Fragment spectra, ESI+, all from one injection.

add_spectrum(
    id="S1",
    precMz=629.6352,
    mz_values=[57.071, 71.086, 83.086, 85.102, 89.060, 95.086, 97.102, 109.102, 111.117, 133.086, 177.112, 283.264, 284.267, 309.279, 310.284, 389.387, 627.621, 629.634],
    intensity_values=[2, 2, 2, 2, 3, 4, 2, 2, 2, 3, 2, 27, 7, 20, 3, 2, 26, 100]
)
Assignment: By mass alone: 133.086 C6H13O3+, 111.117 C8H15+, 109.102 C8H13+, 97.102 C7H13+, 95.086 C7H11+, 89.060 C4H9O2+, 85.102 C6H13+, 83.086 C6H11+, 71.086 C5H11+, 57.071 C4H9+. Eluted at 18.6 min.

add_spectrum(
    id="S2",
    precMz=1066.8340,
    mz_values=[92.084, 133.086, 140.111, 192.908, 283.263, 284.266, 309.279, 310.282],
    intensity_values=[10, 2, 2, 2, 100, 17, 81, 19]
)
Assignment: C58H116NO15+; most likely C58H112O15 as [M+NH4]+. No structure assigned. Confidence 0.73. Eluted at 18.8 min.
Assigned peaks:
283.263 C18H35O2+
309.279 C20H37O2+
Candidates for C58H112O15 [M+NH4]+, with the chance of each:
CCCCCCCCC=CCCCCCCCC(=O)OCCOCCOCCOCCOCCOCCOCCOCCOCCOCCOCCOCCOC(=O)CCCCCCCCCCCCCCC (in silico): 0.18
not listed: 0.82

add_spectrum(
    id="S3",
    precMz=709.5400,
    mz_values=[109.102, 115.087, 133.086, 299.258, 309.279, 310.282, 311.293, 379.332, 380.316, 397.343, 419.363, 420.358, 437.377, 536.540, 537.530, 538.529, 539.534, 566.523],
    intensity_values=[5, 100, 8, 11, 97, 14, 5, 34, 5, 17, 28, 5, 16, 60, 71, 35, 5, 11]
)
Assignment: By mass alone: 133.086 C6H13O3+, 115.087 C5H11N2O+. Eluted at 18.9 min.

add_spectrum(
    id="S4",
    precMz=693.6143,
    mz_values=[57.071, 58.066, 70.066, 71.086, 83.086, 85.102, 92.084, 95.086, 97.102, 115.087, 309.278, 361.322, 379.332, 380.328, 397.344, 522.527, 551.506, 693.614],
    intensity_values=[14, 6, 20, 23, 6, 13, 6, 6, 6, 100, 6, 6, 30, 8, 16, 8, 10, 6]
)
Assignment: Tentatively CCCCCCCCC=CCCCCCCCCCCCC(=O)OC(CCCCCCC)CCCCCCC(=O)NC(CCCN)C(=O)O or a related isomer (C42H80N2O5, [M+H]+). Class: Carboxylic acids and derivatives. Confidence 0.52. Eluted at 19.0 min.
Assigned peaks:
57.071 C4H9+
58.066 C3H8N+
70.066 C4H8N+
71.086 C5H11+
83.086 C6H11+
85.102 C6H13+
95.086 C7H11+
97.102 C7H13+
115.087 C5H11N2O+
361.322 C23H41N2O+
379.332 C23H43N2O2+
397.344 C23H45N2O3+
522.527 C34H68NO2+
551.506 C35H67O4+
693.614 precursor

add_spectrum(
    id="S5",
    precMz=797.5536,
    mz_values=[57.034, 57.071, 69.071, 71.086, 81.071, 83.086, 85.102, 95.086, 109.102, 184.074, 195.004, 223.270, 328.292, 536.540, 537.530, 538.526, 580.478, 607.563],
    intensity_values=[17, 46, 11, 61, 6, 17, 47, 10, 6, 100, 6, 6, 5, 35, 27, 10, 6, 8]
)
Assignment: By mass alone: 109.102 C8H13+, 95.086 C7H11+, 85.102 C6H13+, 83.086 C6H11+, 81.071 C6H9+, 71.086 C5H11+, 57.071 C4H9+, 57.034 C3H5O+. Eluted at 19.1 min.

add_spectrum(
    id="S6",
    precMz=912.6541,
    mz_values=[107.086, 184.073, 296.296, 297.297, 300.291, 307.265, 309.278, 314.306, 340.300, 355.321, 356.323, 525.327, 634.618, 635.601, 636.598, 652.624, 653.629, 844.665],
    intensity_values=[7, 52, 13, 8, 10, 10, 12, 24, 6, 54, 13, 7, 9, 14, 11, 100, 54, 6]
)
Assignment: Best ion formula, uncertain: C47H95NO13P+. Confidence 0.58. Eluted at 19.2 min.
Assigned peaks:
107.086 C8H11+
184.073 C5H15NO4P+
296.296 C19H38NO+
300.291 C18H38NO2+
307.265 C20H35O2+
314.306 C19H40NO2+
340.300 C24H38N+
355.321 C22H43O3+
634.618 C41H80NO3+
635.601 C41H79O4+
636.598 C40H78NO4+
652.624 C41H82NO4+

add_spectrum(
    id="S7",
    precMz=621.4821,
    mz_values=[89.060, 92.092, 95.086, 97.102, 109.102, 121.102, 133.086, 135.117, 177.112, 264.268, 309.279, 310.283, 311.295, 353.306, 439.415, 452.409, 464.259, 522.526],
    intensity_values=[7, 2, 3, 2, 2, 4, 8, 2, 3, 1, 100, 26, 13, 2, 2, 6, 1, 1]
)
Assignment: By mass alone: 133.086 C6H13O3+, 89.060 C4H9O2+. Eluted at 19.3 min.

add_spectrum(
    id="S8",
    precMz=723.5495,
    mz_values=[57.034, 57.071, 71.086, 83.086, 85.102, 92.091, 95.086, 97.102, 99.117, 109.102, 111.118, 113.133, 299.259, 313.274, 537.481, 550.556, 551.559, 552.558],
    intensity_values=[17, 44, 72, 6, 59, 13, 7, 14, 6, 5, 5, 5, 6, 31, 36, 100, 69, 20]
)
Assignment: By mass alone: 113.133 C8H17+, 99.117 C7H15+, 97.102 C7H13+, 95.086 C7H11+, 85.102 C6H13+, 83.086 C6H11+, 71.086 C5H11+, 57.071 C4H9+, 57.034 C3H5O+. Eluted at 19.3 min.

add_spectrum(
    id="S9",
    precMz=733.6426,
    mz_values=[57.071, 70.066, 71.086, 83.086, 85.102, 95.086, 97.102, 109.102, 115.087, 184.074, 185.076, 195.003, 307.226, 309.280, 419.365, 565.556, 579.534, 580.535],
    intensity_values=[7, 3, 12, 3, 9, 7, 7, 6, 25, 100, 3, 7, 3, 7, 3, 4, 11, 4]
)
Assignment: By mass alone: 115.087 C5H11N2O+, 109.102 C8H13+, 97.102 C7H13+, 95.086 C7H11+, 85.102 C6H13+, 71.086 C5H11+. Eluted at 19.3 min.

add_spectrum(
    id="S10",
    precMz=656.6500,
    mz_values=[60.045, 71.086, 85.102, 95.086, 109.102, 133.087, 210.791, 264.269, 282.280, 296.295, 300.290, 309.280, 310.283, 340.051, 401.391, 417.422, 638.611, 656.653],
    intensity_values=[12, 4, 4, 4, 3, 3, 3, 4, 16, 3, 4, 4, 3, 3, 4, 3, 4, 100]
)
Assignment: By mass alone: 133.087 C6H13O3+, 109.102 C8H13+, 95.086 C7H11+, 85.102 C6H13+, 71.086 C5H11+, 60.045 C2H6NO+. Eluted at 19.3 min.

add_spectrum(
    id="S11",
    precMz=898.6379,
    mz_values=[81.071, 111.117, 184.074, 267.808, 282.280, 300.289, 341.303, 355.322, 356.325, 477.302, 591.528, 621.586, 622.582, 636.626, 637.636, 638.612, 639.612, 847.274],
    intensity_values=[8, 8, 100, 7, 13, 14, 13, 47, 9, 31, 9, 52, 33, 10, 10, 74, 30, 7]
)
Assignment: Best ion formula, uncertain: C46H93NO13P+. Confidence 0.64. Eluted at 19.4 min.
Assigned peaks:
81.071 C6H9+
111.117 C8H15+
184.074 C5H15NO4P+
282.280 C18H36NO+
355.322 C22H43O3+
477.302 C31H41O4+
638.612 C40H80NO4+
639.612 C44H79O2+

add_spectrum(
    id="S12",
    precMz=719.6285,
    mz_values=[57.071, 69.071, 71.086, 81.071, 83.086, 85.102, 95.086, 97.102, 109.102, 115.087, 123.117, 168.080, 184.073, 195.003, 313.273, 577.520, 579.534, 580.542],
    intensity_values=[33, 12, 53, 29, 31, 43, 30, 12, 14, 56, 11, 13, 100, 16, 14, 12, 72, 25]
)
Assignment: By mass alone: 123.117 C9H15+, 115.087 C5H11N2O+, 109.102 C8H13+, 97.102 C7H13+, 95.086 C7H11+, 85.102 C6H13+, 83.086 C6H11+, 81.071 C6H9+, 71.086 C5H11+, 69.071 C5H9+. Eluted at 19.4 min.

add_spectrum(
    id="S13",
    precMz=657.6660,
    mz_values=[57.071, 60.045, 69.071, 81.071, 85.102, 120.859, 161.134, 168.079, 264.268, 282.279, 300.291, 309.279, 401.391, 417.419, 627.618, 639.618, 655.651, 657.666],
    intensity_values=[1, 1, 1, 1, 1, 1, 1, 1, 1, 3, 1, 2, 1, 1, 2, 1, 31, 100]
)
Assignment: Candidate ion formulas, none certain: C44H85N2O+, score 0.41. Eluted at 19.4 min.

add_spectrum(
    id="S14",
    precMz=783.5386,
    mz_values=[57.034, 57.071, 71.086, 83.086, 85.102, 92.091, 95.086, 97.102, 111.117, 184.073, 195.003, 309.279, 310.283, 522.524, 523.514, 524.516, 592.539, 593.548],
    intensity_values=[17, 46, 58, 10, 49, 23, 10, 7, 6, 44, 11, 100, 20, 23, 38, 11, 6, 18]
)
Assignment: By mass alone: 111.117 C8H15+, 97.102 C7H13+, 95.086 C7H11+, 85.102 C6H13+, 83.086 C6H11+, 71.086 C5H11+, 57.071 C4H9+, 57.034 C3H5O+. Eluted at 19.5 min.

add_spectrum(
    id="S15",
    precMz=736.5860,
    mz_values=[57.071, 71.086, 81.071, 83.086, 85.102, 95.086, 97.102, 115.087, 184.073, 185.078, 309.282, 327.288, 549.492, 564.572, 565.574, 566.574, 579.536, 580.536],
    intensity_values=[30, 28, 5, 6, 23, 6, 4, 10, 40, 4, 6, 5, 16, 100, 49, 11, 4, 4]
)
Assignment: By mass alone: 115.087 C5H11N2O+, 95.086 C7H11+, 85.102 C6H13+, 83.086 C6H11+, 81.071 C6H9+, 71.086 C5H11+. Eluted at 19.5 min.

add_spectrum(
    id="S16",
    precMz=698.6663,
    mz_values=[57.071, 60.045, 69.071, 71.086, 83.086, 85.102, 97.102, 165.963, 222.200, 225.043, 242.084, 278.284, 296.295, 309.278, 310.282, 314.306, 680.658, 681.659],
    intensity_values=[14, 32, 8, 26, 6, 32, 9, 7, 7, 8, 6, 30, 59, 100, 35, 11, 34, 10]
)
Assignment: Best ion formula, uncertain: C43H88NO5+. Confidence 0.90. Eluted at 19.7 min.
Assigned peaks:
57.071 C4H9+
69.071 C5H9+
71.086 C5H11+
83.086 C6H11+
85.102 C6H13+
97.102 C7H13+
278.284 C19H36N+
296.295 C19H38NO+
314.306 C19H40NO2+
680.658 C43H86NO4+ loss of H2O

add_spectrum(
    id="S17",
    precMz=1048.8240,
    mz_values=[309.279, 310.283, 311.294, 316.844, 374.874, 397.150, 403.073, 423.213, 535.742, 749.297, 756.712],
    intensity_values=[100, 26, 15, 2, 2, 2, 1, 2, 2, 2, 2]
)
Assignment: Best ion formula, uncertain: C58H114NO14+. Confidence 0.67. Eluted at 19.7 min.
Assigned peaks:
309.279 C20H37O2+
Candidates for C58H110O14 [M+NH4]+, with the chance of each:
CCCCCCCCC=CCCCCCCCC(=O)OCCOCCOCCOCCOCCOCCOCCOCCOCCOCCOCCOC(=O)CCCCCCCC=CCCCCCCCC (in silico): 0.20
not listed: 0.80

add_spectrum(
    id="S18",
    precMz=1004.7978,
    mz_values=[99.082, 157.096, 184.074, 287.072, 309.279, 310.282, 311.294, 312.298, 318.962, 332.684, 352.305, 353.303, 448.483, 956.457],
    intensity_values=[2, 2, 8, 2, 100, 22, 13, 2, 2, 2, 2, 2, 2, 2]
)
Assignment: C56H110NO13+; most likely C56H106O13 as [M+NH4]+. No structure assigned. Confidence 0.73. Eluted at 19.8 min.
Assigned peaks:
309.279 C20H37O2+
311.294 C20H39O2+
Candidates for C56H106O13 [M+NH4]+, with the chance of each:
CCCCCCCCC=CCCCCCCCC(=O)OCCOCCOCCOCCOCCOCCOCCOCCOCCOCCOC(=O)CCCCCCCC=CCCCCCCCC (in silico): 0.14
not listed: 0.86

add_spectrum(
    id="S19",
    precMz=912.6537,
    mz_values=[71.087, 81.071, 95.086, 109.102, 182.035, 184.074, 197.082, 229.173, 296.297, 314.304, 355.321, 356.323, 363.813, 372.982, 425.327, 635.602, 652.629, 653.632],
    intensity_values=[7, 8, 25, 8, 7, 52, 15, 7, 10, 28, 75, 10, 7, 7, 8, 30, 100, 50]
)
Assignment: Best ion formula, uncertain: C47H95NO13P+. Confidence 0.58. Eluted at 19.8 min.
Assigned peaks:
71.087 C5H11+
81.071 C6H9+
95.086 C7H11+
109.102 C8H13+
184.074 C5H15NO4P+
197.082 C10H13O4+
296.297 C19H38NO+
355.321 C22H43O3+
425.327 C25H45O5+
635.602 C41H79O4+
652.629 C41H82NO4+

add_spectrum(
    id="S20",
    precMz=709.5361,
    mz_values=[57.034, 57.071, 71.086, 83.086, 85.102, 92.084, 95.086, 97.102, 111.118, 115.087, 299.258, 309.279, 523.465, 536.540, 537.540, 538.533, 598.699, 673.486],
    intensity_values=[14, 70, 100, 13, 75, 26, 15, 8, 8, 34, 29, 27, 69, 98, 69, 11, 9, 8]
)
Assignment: Best ion formula, uncertain: C38H78O9P+. Confidence 0.52. Eluted at 19.8 min.
Assigned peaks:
57.034 C3H5O+
57.071 C4H9+
71.086 C5H11+
83.086 C6H11+
85.102 C6H13+
95.086 C7H11+
97.102 C7H13+
111.118 C8H15+
299.258 C18H35O3+
309.279 C20H37O2+

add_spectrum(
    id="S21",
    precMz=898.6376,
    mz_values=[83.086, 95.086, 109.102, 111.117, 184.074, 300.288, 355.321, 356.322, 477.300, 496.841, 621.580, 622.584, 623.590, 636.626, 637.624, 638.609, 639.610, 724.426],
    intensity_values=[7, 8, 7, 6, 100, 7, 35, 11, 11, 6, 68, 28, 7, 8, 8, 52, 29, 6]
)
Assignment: Best ion formula, uncertain: C46H93NO13P+. Confidence 0.64. Eluted at 19.8 min.
Assigned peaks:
83.086 C6H11+
95.086 C7H11+
109.102 C8H13+
111.117 C8H15+
184.074 C5H15NO4P+
355.321 C22H43O3+
638.609 C40H80NO4+
639.610 C44H79O2+

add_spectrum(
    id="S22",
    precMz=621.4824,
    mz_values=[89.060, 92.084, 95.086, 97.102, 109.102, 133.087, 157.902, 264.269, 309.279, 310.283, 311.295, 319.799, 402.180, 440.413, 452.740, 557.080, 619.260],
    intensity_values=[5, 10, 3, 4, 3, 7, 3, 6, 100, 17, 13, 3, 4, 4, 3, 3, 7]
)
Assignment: Candidate ion formulas, none certain: C36H65N2O6+, score 0.10. By mass alone: 133.087 C6H13O3+, 89.060 C4H9O2+. Eluted at 19.9 min.

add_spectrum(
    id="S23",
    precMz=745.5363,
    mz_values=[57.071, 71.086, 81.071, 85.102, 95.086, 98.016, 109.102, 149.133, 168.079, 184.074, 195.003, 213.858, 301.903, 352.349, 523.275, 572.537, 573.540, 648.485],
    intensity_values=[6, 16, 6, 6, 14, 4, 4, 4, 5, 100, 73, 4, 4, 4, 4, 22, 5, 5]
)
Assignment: By mass alone: 95.086 C7H11+, 85.102 C6H13+, 81.071 C6H9+, 71.086 C5H11+. Eluted at 19.9 min.

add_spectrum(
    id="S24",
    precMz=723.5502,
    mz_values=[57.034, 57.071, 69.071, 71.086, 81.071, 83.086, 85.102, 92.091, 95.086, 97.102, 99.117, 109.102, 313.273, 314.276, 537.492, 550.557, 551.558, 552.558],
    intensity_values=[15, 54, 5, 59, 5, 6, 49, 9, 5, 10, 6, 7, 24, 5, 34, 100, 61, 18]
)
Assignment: Candidate ion formulas, none certain: C41H75N2O8+, score 0.22. By mass alone: 109.102 C8H13+, 99.117 C7H15+, 97.102 C7H13+, 95.086 C7H11+, 85.102 C6H13+, 83.086 C6H11+, 71.086 C5H11+, 69.071 C5H9+, 57.071 C4H9+, 57.034 C3H5O+. Eluted at 19.9 min.

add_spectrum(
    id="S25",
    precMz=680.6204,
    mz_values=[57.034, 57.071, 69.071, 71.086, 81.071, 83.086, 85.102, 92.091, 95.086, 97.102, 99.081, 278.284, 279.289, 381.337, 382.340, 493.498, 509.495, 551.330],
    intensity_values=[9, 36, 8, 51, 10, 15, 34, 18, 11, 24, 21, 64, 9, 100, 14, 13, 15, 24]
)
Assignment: By mass alone: 99.081 C6H11O+, 97.102 C7H13+, 95.086 C7H11+, 85.102 C6H13+, 83.086 C6H11+, 81.071 C6H9+, 71.086 C5H11+, 69.071 C5H9+, 57.071 C4H9+, 57.034 C3H5O+. Eluted at 20.0 min.

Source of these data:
Sample origin: Theonella swinhoei
Instrument: Q Exactive
Preparation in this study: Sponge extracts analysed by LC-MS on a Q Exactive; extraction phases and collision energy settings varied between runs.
Extract: 2-phase extraction
Study: Theonella swinhoei (white chemotype)
